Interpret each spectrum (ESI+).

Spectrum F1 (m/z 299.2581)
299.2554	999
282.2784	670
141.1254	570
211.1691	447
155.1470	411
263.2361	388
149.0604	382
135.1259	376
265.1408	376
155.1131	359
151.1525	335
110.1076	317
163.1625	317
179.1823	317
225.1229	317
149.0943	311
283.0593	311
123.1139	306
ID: Composition C18H35O3+; not identified further. Some main peaks are unassigned, so the spectrum may be mixed. tR 5.8 min.

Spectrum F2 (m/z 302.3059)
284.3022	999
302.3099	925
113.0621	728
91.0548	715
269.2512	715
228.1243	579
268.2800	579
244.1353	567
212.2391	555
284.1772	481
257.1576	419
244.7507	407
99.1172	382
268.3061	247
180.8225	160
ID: Small ions: 99.1172 C7H15+, 91.0548 C7H7+. Often a marker: 91.0548 (benzyl or tropylium); isomers are possible. tR 5.9 min.

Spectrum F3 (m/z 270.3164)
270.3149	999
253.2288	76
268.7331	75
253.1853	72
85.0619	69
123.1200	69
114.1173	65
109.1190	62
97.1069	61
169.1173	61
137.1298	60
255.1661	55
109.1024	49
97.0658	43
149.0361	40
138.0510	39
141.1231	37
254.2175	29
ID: Tentative composition C18H40N+. This scan alone may not settle the call. tR 6.3 min.

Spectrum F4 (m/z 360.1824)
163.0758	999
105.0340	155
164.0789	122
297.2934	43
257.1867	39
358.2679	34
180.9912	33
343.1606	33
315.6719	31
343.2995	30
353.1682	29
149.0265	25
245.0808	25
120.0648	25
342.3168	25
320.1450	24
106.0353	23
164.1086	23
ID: Tentative composition C20H26NO5+. This scan alone may not settle the call. tR 6.1 min.
Peaks: 163.0758 C10H11O2+; 105.0340 C7H5O+

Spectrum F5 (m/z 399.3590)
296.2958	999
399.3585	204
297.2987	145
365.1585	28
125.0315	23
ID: Likely pendecamaine, CCCCCCCCCCCCCCCC(=O)NCCC[N+](C)(C)CC(=O)[O-] or a close isomer (C23H46N2O3, [M+H]+). This scan alone may not settle the call. tR 6.0 min.
Structure candidates for C23H46N2O3 [M+H]+, most likely first: 0.75 pendecamaine, CCCCCCCCCCCCCCCC(=O)NCCC[N+](C)(C)CC(=O)[O-]; 0.25 not listed
Peaks: 399.3585 precursor; 296.2958 C19H38NO+

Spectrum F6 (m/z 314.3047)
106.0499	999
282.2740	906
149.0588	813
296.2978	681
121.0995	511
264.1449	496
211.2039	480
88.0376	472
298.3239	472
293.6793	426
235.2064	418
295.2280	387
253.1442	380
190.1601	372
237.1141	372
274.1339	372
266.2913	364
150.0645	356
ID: Tentative composition C19H40NO2+. Some main peaks are unassigned, so the spectrum may be mixed. tR 6.0 min.

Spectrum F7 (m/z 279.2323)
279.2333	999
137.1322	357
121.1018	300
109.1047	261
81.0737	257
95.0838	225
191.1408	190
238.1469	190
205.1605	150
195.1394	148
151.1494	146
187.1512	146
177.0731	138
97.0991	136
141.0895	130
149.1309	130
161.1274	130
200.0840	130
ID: Tentative composition C18H31O2+. This scan alone may not settle the call. Some main peaks are unassigned, so the spectrum may be mixed. tR 6.1 min.

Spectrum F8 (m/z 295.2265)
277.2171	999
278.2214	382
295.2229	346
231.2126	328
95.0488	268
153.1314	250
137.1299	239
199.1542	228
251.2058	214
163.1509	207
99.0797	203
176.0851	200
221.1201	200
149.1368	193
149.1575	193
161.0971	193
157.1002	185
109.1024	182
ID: Composition C18H31O3+; not identified further. tR 6.3 min.

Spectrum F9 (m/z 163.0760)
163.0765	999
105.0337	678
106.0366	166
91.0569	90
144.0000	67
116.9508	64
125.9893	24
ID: Composition C10H11O2+; not identified further. This scan alone may not settle the call. tR 6.3 min.
Structure candidates, most likely first: 0.23 Allyl benzoate, C=CCOC(=O)c1ccccc1 as [M+H]+; 0.19 Benzoylacetone, CC(=O)CC(=O)c1ccccc1 as [M+H]+; 0.03 3-hydroxypropyl benzoate, O=C(OCCCO)c1ccccc1 as [M+H-H2O]+; 0.03 cyclopropyl benzoate, O=C(OC1CC1)c1ccccc1 as [M+H]+; 0.52 not listed
Peaks: 163.0765 precursor; 105.0337 C7H5O+

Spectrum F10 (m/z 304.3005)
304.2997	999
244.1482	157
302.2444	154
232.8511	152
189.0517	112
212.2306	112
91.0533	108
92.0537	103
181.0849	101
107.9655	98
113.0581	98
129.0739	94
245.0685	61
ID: Composition C21H38N+; not identified further. This scan alone may not settle the call. tR 6.0 min.

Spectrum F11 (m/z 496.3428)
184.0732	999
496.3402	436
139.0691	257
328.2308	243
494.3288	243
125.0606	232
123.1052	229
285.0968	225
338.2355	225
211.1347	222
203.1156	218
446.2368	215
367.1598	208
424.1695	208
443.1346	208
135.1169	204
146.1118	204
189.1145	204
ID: Tentative composition C24H51NO7P+. This scan alone may not settle the call. tR 6.0 min.

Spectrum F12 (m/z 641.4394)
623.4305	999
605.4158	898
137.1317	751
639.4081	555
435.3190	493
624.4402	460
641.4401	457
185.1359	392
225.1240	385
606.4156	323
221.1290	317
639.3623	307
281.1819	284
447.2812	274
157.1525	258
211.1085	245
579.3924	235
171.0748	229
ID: Losses from the precursor: H2O to 623.4305, 2 H2O to 605.4158. tR 6.2 min.

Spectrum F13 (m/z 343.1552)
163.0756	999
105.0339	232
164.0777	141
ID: [M+H]+ of C20H22O5; best candidate, uncertain: Di(propylene glycol) dibenzoate, CC(COCC(C)OC(=O)c1ccccc1)OC(=O)c1ccccc1. Class: Benzene and substituted derivatives. tR 6.3 min.
Structure candidates for C20H22O5 [M+H]+, most likely first: 0.61 Di(propylene glycol) dibenzoate, CC(COCC(C)OC(=O)c1ccccc1)OC(=O)c1ccccc1; 0.11 2-(2-benzoyloxypropoxy)propyl benzoate, CC(COC(=O)c1ccccc1)OCC(C)OC(=O)c1ccccc1; 0.10 3-(3-benzoyloxypropoxy)propyl benzoate, O=C(OCCCOCCCOC(=O)c1ccccc1)c1ccccc1; 0.09 2-(1-benzoyloxypropan-2-yloxy)propyl benzoate, CC(COC(=O)c1ccccc1)OC(C)COC(=O)c1ccccc1; 0.09 not listed
Peaks: 163.0756 C10H11O2+; 105.0339 C7H5O+

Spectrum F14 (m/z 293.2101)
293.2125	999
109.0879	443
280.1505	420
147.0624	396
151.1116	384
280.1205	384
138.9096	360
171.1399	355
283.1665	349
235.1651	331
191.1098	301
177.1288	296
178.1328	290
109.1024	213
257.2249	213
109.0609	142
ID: Tentative composition C18H29O3+. This scan alone may not settle the call. Some main peaks are unassigned, so the spectrum may be mixed. tR 5.8 min.

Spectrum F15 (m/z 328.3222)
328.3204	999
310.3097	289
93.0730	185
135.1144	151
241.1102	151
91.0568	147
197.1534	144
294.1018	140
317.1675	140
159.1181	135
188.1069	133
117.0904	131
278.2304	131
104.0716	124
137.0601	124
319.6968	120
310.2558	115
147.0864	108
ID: Tentative composition C20H42NO2+. tR 6.3 min.

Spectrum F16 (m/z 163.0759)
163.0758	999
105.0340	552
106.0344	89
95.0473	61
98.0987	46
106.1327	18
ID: Tentative composition C10H11O2+. This scan alone may not settle the call. tR 6.3 min.
Structure candidates, most likely first: 0.21 Allyl benzoate, C=CCOC(=O)c1ccccc1 as [M+H]+; 0.17 Benzoylacetone, CC(=O)CC(=O)c1ccccc1 as [M+H]+; 0.03 3-hydroxypropyl benzoate, O=C(OCCCO)c1ccccc1 as [M+H-H2O]+; 0.03 cyclopropyl benzoate, O=C(OC1CC1)c1ccccc1 as [M+H]+; 0.56 not listed
Peaks: 163.0758 precursor; 105.0340 C7H5O+

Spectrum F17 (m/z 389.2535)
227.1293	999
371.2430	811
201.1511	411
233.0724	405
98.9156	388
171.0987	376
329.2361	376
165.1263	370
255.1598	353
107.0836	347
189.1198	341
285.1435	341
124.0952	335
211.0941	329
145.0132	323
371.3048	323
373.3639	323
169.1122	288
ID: Tentative composition C20H37O7+. Some main peaks are unassigned, so the spectrum may be mixed. tR 5.7 min.

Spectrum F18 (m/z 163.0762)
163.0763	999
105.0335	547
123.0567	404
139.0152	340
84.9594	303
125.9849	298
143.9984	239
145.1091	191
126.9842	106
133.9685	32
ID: Composition C10H11O2+; not identified further. This scan alone may not settle the call. Some main peaks are unassigned, so the spectrum may be mixed. tR 6.2 min.

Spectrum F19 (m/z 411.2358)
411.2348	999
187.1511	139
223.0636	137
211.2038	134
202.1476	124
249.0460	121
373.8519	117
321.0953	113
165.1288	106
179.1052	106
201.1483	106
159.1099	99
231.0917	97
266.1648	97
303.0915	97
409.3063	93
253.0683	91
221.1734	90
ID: Composition C20H36NaO7+; not identified further. Another ion of the same compound would help confirm this. tR 5.7 min.

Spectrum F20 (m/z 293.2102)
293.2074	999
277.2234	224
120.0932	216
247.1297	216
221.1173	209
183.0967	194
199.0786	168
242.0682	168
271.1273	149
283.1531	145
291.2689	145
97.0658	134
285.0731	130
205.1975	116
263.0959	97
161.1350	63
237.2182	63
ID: Tentative composition C16H30NaO3+. Another ion of the same compound would help confirm this. Some main peaks are unassigned, so the spectrum may be mixed. tR 6.2 min.

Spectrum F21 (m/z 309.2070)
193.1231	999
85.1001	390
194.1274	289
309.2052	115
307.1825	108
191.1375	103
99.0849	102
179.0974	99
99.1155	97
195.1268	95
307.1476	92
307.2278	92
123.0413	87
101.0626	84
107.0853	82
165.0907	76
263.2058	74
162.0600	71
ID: Composition C18H29O4+; not identified further. This scan alone may not settle the call. tR 6.0 min.
Structure candidates for C18H28O4 [M+H]+, most likely first: 0.11 C=CCC1OC2OC3(C)CCC4C(C)CCC(C1C)C24OO3; 0.89 not listed
Peaks: 309.2052 precursor; 193.1231 C12H17O2+; 165.0907 C10H13O2+; 107.0853 C8H11+; 99.1155 C7H15+; 85.1001 C6H13+

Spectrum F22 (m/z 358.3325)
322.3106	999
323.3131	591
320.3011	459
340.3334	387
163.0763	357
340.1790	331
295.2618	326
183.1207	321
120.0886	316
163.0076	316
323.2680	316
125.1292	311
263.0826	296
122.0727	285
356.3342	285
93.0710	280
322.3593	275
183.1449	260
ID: Tentative composition C21H44NO3+. Some main peaks are unassigned, so the spectrum may be mixed. tR 5.9 min.

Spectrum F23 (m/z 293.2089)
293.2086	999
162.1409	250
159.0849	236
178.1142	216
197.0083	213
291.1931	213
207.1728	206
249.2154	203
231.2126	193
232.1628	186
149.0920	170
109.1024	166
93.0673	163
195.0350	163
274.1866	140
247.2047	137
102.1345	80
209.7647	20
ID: Tentative composition C18H29O3+. This scan alone may not settle the call. tR 6.0 min.

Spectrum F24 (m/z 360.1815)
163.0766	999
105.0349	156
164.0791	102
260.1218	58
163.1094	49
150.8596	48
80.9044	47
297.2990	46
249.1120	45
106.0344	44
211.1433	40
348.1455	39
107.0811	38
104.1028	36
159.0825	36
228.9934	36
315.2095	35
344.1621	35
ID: Composition C20H26NO5+; not identified further. This scan alone may not settle the call. tR 6.2 min.

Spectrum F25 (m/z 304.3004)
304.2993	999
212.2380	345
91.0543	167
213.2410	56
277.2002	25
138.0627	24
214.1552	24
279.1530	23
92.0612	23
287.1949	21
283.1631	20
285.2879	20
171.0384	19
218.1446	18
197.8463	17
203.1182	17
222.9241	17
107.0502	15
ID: Composition C21H38N+; not identified further. Class: Benzene and substituted derivatives. This scan alone may not settle the call. tR 5.9 min.
Peaks: 304.2993 precursor; 212.2380 C14H30N+; 91.0543 C7H7+

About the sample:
Organism listed for the study: Homo sapiens
Instrument: maXis
Preparation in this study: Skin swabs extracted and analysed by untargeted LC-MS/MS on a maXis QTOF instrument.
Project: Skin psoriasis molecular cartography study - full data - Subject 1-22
